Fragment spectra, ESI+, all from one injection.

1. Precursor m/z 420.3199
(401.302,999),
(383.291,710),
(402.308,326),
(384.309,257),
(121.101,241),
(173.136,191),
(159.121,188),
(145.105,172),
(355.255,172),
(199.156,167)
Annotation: No confident match or formula. It comes off at 7.0 min.

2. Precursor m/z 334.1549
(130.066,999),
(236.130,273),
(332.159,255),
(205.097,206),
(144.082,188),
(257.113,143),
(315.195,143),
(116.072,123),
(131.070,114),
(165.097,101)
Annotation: Fragments with one fitting formula: 144.082 C10H10N+, 130.066 C9H8N+, 116.072 C5H10NO2+. It comes off at 3.5 min.

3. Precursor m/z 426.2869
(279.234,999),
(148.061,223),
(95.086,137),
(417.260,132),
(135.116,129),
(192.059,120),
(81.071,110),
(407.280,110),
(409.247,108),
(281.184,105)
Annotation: Ion formula probably C23H40NO6+. This scan alone may not settle the call. It comes off at 6.0 min.
Peak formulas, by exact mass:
- 81.071: C6H9+
- 95.086: C7H11+
- 135.116: C10H15+
- 148.061: C5H10NO4+
- 279.234: C18H31O2+

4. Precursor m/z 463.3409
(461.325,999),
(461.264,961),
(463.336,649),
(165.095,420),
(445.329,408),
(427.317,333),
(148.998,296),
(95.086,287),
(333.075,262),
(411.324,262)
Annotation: Mass differences fit H2O to 445.329. It comes off at 9.0 min.

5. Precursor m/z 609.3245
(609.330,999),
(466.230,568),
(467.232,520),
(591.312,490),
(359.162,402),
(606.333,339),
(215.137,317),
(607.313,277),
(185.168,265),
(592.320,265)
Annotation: Likely formula C33H44N4O7 ([M+H]+, ion C33H45N4O7+). Likely class: Tetrapyrroles and derivatives. This scan alone may not settle the call. It comes off at 3.7 min.
Peak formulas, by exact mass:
- 359.162: C19H23N2O5+
- 609.330: C33H45N4O7+ (precursor)

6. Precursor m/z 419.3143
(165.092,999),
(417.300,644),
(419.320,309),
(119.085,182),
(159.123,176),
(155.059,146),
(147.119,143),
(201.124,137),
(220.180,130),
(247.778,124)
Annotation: Not annotated. It comes off at 9.5 min.

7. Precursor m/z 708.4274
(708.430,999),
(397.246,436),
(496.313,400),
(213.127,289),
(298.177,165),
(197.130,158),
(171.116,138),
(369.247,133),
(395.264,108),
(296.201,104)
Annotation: [M+H]+ of C34H57N7O9; probably CC(C)C(NC(=O)C(NC(=O)C1CCCN1C(=O)C(N)C(C)O)C(C)C)C(=O)NC(C(=O)N1CCCC1C(=O)N1CCCC1C(=O)O)C(C)C or a near isomer. Likely class: Polypeptides. It comes off at 2.7 min.
Candidates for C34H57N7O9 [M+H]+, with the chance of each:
- CC(C)C(NC(=O)C(NC(=O)C1CCCN1C(=O)C(N)C(C)O)C(C)C)C(=O)NC(C(=O)N1CCCC1C(=O)N1CCCC1C(=O)O)C(C)C: 0.75
- not listed: 0.25
Peak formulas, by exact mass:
- 171.116: C13H15+
- 197.130: C10H17N2O2+
- 213.127: C15H17O+
- 708.430: C34H58N7O9+ (precursor)

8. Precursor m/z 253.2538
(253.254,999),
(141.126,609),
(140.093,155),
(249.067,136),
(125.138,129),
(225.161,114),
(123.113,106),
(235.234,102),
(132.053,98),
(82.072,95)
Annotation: Ion formula probably C17H33O+. May be an in-source fragment. Some main peaks are unassigned, so the spectrum may be mixed. It comes off at 8.7 min.

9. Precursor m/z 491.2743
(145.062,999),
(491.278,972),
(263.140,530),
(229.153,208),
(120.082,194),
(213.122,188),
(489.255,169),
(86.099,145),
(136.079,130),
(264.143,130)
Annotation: Fragments with one fitting formula: 120.082 C8H10N+. It comes off at 3.0 min.

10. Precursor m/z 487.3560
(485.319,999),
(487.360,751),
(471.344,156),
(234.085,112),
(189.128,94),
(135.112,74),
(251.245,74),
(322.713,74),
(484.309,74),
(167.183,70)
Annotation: Fragments with one fitting formula: 135.112 C5H15N2O2+. It comes off at 9.1 min.

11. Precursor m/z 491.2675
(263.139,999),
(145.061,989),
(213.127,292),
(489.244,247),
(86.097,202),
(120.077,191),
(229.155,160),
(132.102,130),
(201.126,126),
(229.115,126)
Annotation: Fragments with one fitting formula: 86.097 C5H12N+. It comes off at 3.0 min.

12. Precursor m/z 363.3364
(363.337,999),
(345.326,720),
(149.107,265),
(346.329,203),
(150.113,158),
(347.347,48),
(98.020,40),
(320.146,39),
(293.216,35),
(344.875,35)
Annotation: Likely formula C23H42N2O ([M+H]+, ion C23H43N2O+). This scan alone may not settle the call. It comes off at 8.3 min.
Peak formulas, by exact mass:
- 149.107: C9H13N2+
- 345.326: C23H41N2+ (loss of H2O)
- 363.337: C23H43N2O+ (precursor)

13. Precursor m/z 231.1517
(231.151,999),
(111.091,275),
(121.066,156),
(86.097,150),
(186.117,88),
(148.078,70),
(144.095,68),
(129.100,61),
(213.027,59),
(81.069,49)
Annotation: Fragments with one fitting formula: 86.097 C5H12N+. Ranked ion formulas (unconfirmed): C14H19N2O+ 0.18. It comes off at 2.4 min.

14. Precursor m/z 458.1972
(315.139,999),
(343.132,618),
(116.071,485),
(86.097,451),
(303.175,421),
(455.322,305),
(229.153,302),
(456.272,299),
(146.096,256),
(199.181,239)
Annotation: Fragments with one fitting formula: 116.071 C5H10NO2+, 86.097 C5H12N+. It comes off at 3.4 min.

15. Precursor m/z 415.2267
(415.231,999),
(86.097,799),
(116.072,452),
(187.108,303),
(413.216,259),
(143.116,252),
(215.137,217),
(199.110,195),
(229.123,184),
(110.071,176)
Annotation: Fragments with one fitting formula: 116.072 C5H10NO2+, 86.097 C5H12N+. It comes off at 2.3 min.

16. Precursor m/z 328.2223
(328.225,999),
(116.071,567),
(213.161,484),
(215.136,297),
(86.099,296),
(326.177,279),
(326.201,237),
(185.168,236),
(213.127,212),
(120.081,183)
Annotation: Ion formula probably C16H30N3O4+. It comes off at 2.1 min.
Candidates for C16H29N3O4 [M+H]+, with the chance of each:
- Ile-Val-Pro, CCC(C)C(N)C(=O)NC(C(=O)N1CCCC1C(=O)O)C(C)C: 0.14
- Leu-Val-Pro, CC(C)CC(N)C(=O)NC(C(=O)N1CCCC1C(=O)O)C(C)C: 0.11
- Val-Ile-Pro, CCC(C)C(NC(=O)C(N)C(C)C)C(=O)N1CCCC1C(=O)O: 0.10
- Val-Leu-Pro, CC(C)CC(NC(=O)C(N)C(C)C)C(=O)N1CCCC1C(=O)O: 0.09
- not listed: 0.56
Peak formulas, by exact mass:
- 116.071: C5H10NO2+
- 120.081: C8H10N+
- 213.161: C11H21N2O2+
- 328.225: C16H30N3O4+ (precursor)

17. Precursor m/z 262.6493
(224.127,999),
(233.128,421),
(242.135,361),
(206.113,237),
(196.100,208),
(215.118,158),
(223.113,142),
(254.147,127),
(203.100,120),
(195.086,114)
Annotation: Unassigned. It comes off at 5.6 min.

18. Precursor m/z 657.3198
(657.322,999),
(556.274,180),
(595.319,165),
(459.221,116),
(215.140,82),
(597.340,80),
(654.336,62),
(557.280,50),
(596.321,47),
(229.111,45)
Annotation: Ion formula probably C30H46N6NaO9+. This ion alone may not settle the call. It comes off at 2.7 min.
Peak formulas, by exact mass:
- 229.111: C12H13N4O+
- 657.322: C30H46N6NaO9+ (precursor)

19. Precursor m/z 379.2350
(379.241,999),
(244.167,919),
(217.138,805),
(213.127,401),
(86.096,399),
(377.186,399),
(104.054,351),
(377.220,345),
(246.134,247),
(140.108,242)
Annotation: Fragments with one fitting formula: 86.096 C5H12N+. It comes off at 2.8 min.

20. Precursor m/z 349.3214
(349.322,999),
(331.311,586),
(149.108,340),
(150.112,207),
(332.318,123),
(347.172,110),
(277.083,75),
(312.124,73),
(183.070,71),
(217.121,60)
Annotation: Ion formula probably C22H41N2O+. It comes off at 7.8 min.
Peak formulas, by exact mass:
- 149.108: C9H13N2+
- 331.311: C22H39N2+ (loss of H2O)
- 349.322: C22H41N2O+ (precursor)

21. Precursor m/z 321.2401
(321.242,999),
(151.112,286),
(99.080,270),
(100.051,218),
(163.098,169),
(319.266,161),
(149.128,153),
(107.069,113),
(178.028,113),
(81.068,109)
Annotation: Ion formula probably C20H33O3+. This scan alone may not settle the call. It comes off at 9.7 min.

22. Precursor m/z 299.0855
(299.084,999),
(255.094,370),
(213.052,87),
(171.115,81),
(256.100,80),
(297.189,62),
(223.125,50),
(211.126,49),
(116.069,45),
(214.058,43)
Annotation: Mass differences fit CO2 to 255.094. It comes off at 2.7 min.

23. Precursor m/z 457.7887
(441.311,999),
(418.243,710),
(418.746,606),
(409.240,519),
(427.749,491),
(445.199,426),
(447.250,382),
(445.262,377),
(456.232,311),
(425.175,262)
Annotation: No confident match or formula. It comes off at 5.3 min.

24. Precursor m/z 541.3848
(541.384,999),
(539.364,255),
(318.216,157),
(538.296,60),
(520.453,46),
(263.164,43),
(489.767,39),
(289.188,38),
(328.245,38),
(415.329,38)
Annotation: No annotation. It comes off at 10.3 min.

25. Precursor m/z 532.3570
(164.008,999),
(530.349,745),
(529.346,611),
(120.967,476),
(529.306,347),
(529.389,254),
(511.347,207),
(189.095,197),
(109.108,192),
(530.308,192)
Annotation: Ion formula probably C29H52NNaO4P+. This ion alone may not settle the call. It comes off at 9.2 min.

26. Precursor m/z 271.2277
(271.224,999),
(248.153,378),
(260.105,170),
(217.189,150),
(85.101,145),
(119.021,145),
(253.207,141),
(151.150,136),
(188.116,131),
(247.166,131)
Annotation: Fragments with one fitting formula: 151.150 C11H19+, 85.101 C6H13+. It comes off at 7.7 min.

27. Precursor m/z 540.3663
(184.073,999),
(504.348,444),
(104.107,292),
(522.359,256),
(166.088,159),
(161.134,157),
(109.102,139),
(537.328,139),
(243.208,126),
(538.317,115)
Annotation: Ion formula probably C26H55NO8P+. Likely class: Glycerophospholipids. It comes off at 7.2 min.
Peak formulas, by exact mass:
- 104.107: C5H14NO+
- 109.102: C8H13+
- 161.134: C12H17+
- 166.088: C9H12NO2+
- 184.073: C5H15NO4P+
- 504.348: C26H51NO6P+ (loss of 2 H2O)
- 522.359: C26H53NO7P+ (loss of H2O)

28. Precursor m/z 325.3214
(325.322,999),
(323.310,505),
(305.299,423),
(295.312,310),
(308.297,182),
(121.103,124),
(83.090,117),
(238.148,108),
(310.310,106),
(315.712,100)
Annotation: Ion formula probably C20H41N2O+. It comes off at 7.6 min.

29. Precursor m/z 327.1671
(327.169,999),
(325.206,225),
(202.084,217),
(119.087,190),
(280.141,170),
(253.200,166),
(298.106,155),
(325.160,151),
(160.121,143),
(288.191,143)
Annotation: Ion formula probably C17H24N2NaO3+. This ion alone may not settle the call. It comes off at 4.1 min.

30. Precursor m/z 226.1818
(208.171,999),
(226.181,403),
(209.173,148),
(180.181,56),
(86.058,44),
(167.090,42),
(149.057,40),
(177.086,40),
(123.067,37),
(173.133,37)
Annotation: Mass differences fit H2O to 208.171. Ranked ion formulas (unconfirmed): C13H24NO2+ 0.71. The first would be C13H23NO2 as [M+H]+. It comes off at 5.0 min.

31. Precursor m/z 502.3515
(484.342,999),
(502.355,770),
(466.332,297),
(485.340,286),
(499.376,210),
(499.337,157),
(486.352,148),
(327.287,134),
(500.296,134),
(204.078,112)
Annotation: Ion formula probably C30H48NO5+. This ion alone may not settle the call. It comes off at 8.8 min.
Peak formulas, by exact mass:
- 327.287: C20H39O3+
- 466.332: C30H44NO3+ (loss of 2 H2O)
- 484.342: C30H46NO4+ (loss of H2O)
- 502.355: C30H48NO5+ (precursor)

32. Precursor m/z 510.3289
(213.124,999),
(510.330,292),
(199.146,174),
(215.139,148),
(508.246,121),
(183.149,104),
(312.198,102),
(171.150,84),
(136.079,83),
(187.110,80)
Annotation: Likely formula C25H43N5O6 ([M+H]+, ion C25H44N5O6+). This scan alone may not settle the call. It comes off at 2.8 min.
Candidates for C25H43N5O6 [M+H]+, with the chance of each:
- CC(C)C(N)C(=O)NC(C(=O)NC(C(=O)N1CCCC1C(=O)N1CCCC1C(=O)O)C(C)C)C(C)C: 0.39
- CC(C)C(N)C(=O)NC(C(=O)N1CCCC1C(=O)NC(C(=O)N1CCCC1C(=O)O)C(C)C)C(C)C: 0.03
- not listed: 0.58
Peak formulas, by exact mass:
- 171.150: C9H19N2O+
- 183.149: C10H19N2O+
- 187.110: C8H15N2O3+
- 199.146: C10H19N2O2+
- 213.124: C10H17N2O3+
- 510.330: C25H44N5O6+ (precursor)

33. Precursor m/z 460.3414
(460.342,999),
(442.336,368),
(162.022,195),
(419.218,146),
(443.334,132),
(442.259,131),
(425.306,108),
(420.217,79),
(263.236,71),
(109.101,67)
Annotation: Ion formula probably C28H46NO4+. This scan alone may not settle the call. It comes off at 7.0 min.

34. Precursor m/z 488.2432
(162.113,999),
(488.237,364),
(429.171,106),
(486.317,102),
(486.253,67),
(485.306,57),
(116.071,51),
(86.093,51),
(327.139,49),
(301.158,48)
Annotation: Mass differences fit C3H9N to 429.171. Fragments with one fitting formula: 116.071 C5H10NO2+. It comes off at 4.2 min.

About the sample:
Organism: Mus musculus
MS platform: maXis
Preparation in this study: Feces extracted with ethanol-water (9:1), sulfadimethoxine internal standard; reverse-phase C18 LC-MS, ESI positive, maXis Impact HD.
Extract: ethanol-water (9:1)
Treatment: high-fat diet
Method: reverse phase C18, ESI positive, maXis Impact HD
Antibiotics: none
Time: 6 months
Strain: B6
Genotype: Cd8a knockout
Health: FVB NASH driven HCC, CD8ko
Material: feces
Project: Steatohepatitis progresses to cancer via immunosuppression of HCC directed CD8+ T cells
